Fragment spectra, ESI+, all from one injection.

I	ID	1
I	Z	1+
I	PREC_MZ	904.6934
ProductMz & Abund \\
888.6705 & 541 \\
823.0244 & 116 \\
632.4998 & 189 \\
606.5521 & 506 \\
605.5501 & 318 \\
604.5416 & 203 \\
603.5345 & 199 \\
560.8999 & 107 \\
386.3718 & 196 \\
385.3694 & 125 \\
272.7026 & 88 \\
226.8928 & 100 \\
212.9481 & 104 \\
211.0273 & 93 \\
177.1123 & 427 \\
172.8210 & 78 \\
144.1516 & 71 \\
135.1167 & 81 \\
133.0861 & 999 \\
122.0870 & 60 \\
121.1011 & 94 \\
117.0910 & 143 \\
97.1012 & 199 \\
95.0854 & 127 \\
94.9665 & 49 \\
By mass alone: 135.1167 C10H15+, 121.1011 C9H13+, 117.0910 C6H13O2+, 97.1012 C7H13+, 95.0854 C7H11+. No confident formula. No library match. RT = 13.8 min CE 35.

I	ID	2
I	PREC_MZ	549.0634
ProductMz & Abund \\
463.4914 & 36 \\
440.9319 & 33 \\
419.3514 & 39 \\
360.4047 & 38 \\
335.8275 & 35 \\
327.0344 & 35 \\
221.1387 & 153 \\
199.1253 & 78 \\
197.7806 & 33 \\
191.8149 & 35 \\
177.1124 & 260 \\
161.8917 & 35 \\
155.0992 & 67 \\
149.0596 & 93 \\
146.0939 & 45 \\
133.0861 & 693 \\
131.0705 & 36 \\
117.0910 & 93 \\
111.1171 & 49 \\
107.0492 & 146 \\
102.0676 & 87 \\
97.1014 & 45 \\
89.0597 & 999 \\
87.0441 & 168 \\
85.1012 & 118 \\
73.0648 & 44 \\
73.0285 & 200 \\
By mass alone: 107.0492 C7H7O+, 89.0597 C4H9O2+, 87.0441 C4H7O2+, 85.1012 C6H13+, 73.0285 C3H5O2+. Ranked ion formulas (unconfirmed): C14H23N4O15P2+ (score 0.27, explains 95%). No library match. The spectrum may be mixed. RT = 13.7 min CE 35.

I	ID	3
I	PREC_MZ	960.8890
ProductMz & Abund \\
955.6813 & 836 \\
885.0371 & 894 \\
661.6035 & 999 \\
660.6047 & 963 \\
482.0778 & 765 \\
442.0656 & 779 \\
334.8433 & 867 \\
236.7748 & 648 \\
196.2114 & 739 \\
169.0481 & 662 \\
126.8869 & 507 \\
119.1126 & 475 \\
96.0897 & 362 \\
Ion formula C61H116NO6+; adduct and structure open. The selected precursor is its M+2 isotope peak. RT = 13.9 min CE 35.

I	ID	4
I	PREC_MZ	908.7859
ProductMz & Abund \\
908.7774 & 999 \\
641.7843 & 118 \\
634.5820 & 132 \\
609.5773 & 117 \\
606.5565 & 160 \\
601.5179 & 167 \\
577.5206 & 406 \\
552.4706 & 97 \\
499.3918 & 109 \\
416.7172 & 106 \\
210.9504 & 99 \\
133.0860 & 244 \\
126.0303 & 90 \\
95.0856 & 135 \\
Tentative composition C55H104NO8+. RT = 13.9 min CE 35.

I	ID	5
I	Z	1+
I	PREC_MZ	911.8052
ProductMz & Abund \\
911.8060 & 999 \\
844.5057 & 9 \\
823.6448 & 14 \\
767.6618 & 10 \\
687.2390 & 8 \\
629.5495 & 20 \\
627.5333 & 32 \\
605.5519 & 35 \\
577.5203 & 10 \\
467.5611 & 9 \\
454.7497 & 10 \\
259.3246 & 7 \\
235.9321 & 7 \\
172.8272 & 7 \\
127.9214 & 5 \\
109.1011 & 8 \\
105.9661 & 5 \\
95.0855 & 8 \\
Tentative composition C59H107O6+. RT = 13.9 min CE 35.

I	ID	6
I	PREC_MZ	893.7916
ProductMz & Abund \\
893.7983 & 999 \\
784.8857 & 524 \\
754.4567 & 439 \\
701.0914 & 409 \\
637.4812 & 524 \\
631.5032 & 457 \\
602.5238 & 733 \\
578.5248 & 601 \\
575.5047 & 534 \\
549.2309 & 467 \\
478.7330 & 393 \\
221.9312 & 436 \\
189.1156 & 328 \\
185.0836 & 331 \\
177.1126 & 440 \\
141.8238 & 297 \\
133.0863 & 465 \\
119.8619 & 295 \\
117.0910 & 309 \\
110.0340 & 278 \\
Tentative composition C57H106NaO5+. This ion alone may not settle the call. RT = 14.0 min CE 35.

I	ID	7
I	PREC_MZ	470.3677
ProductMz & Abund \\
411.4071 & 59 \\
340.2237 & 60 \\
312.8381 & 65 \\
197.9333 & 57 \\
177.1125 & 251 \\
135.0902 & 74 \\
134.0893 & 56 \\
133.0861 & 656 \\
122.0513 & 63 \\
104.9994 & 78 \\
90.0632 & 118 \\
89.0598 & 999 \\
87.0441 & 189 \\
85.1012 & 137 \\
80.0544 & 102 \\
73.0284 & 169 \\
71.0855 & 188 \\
Assigned ions: 89.0598 C4H9O2+, 87.0441 C4H7O2+, 71.0855 C5H11+. Tentative composition C23H52NO8+. (p = 0.65). RT = 13.8 min CE 35.
Possible structures for C23H48O8 [M+NH4]+ (probability): CCCCCCCCCOCCOCCOCCOCCOCCOCCOCCO (30%) | none of these (70%)

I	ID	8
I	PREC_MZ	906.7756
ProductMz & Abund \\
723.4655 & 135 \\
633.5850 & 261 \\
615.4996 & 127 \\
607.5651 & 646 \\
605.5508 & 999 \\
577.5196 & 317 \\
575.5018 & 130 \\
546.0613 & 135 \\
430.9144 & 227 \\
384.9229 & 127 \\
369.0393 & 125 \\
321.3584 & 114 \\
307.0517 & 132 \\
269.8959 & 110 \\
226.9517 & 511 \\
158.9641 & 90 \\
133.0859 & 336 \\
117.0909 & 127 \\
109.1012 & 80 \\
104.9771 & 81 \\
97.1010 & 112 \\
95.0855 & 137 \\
Tentative composition C55H104NO8+. RT = 14.0 min CE 35.

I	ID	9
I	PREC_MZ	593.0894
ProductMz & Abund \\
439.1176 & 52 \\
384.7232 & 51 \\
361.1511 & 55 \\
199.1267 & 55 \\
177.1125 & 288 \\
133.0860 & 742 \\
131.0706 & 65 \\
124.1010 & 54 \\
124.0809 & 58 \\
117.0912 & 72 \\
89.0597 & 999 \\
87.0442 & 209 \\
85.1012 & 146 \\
By mass alone: 131.0706 C6H11O3+, 117.0912 C6H13O2+, 89.0597 C4H9O2+, 87.0442 C4H7O2+, 85.1012 C6H13+. No confident formula. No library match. The spectrum may be mixed. RT = 13.9 min CE 35.

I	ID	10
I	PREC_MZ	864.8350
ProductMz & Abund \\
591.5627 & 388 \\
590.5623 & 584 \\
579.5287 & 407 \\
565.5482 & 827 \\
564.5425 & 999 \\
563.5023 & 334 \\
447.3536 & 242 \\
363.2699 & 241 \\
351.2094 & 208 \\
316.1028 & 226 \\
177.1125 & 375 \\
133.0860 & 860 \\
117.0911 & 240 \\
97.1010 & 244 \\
Tentative composition C55H108NO5+. The selected precursor is its M+2 isotope peak. RT = 13.6 min CE 35.

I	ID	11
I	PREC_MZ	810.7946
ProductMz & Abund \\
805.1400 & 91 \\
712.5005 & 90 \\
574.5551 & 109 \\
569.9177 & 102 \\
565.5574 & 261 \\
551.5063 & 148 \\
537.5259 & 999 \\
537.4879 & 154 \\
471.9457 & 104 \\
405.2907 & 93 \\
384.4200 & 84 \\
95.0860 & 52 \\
Tentative composition C51H104NO5+. RT = 13.7 min CE 35.

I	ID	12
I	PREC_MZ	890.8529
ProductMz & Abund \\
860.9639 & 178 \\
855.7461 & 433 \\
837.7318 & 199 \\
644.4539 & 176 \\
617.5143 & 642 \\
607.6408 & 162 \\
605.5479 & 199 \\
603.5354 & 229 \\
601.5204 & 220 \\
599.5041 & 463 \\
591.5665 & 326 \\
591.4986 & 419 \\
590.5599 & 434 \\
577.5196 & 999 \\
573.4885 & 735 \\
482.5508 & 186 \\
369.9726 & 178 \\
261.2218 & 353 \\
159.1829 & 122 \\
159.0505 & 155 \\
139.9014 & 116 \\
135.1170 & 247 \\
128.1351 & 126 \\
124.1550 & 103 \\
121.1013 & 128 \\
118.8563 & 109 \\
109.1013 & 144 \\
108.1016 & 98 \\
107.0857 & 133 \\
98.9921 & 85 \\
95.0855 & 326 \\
Main product ions: 577.5196 C37H69O4+, 261.2218 C18H29O+, 95.0855 C7H11+. Tentative composition C57H112NO5+. RT = 13.6 min CE 35.

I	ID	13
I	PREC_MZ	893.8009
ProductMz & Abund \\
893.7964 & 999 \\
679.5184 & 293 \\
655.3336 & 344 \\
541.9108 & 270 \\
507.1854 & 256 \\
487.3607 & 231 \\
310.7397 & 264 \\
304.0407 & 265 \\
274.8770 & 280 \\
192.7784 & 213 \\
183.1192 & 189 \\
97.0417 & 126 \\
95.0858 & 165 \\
Tentative composition C55H106NO7+. The selected precursor is its M+1 isotope peak. RT = 14.0 min CE 35.

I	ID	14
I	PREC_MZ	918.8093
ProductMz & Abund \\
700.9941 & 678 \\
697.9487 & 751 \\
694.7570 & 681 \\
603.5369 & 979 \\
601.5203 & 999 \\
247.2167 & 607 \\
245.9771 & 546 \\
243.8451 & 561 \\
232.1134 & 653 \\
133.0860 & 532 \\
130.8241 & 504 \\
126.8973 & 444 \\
Tentative composition C57H108NO7+. This scan alone may not settle the call. RT = 14.0 min CE 35.

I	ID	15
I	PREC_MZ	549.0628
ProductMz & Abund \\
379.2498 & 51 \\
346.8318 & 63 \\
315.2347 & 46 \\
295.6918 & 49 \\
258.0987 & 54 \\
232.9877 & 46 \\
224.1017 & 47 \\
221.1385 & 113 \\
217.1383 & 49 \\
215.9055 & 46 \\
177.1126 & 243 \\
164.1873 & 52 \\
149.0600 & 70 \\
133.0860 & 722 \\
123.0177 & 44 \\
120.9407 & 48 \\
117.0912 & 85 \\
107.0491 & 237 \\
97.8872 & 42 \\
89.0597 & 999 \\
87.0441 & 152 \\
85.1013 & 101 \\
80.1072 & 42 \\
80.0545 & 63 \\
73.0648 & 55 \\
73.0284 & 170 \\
By mass alone: 107.0491 C7H7O+, 89.0597 C4H9O2+, 87.0441 C4H7O2+, 85.1013 C6H13+, 73.0284 C3H5O2+. No confident formula. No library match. The spectrum may be mixed. RT = 14.1 min CE 35.

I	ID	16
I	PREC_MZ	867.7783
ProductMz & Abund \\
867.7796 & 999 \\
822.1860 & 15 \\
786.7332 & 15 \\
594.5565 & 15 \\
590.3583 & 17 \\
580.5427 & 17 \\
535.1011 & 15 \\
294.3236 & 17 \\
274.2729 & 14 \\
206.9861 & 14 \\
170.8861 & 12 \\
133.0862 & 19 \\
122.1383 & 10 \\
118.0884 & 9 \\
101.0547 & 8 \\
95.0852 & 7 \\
Ion formula C55H104NaO5+; adduct and structure open. This ion alone may not settle the call. RT = 13.7 min CE 35.

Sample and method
Species: Homo sapiens
Mass spectrometer: Obitrap ID-X Tribrid
Clinical group: deceased body donor
Method: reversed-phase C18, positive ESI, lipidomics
Decomposition stage: Fresh
Material: tibial bone
Time: 2-10 days (fresh, pre-placement)
Data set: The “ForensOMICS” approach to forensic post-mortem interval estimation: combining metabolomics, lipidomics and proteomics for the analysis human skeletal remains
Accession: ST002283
